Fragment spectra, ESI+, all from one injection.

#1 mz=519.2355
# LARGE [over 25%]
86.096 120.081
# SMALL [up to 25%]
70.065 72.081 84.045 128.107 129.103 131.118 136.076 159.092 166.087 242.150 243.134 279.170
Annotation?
Small ions: 166.087 C9H12NO2+, 159.092 C10H11N2+, 136.076 C8H10NO+, 131.118 C6H15N2O+, 129.103 C6H13N2O+, 128.107 C7H14NO+, 120.081 C8H10N+, 86.096 C5H12N+, 84.045 C4H6NO+, 72.081 C4H10N+, 70.065 C4H8N+. Possible markers: 120.081 (phenylalanine immonium), 86.096 (leucine or isoleucine immonium). Candidate ion formulas, none certain: C27H31N6O5+ 0.09. Retention 186 s.

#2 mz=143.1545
# LARGE [over 25%]
84.960 100.112 [C6H14N+ loss of C2H5N] 114.115
# SMALL [up to 25%]
72.081 [C4H10N+ loss of C4H9N] 79.018 85.076 [C4H9N2+ loss of C4H10] 88.023 99.044 102.970 115.119 120.024 121.966 122.019 143.154 [C8H19N2+ (precursor)]
Annotation?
Ion C8H19N2+, likely [M+H]+ of C8H18N2; structure open. (p = 0.74). Retention 186 s.

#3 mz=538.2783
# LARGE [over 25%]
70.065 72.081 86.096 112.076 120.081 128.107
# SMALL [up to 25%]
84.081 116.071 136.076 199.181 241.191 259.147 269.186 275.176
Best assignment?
Small ions: 136.076 C8H10NO+, 128.107 C7H14NO+, 120.081 C8H10N+, 116.071 C5H10NO2+, 112.076 C6H10NO+, 86.096 C5H12N+, 84.081 C5H10N+, 72.081 C4H10N+, 70.065 C4H8N+. Possible markers: 120.081 (phenylalanine immonium), 86.096 (leucine or isoleucine immonium), 84.081 (lysine or pipecolate immonium). Retention 187 s.

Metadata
Sample origin: Clostridium ramosum
Acquired on: Q Exactive
Preparation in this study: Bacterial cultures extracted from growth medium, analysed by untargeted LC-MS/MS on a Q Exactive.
Sample metadata: treatment: no bile acids (control); strain: Thomasclavelia ramosa AO31; material: bacterial culture; time: 0 h
Study: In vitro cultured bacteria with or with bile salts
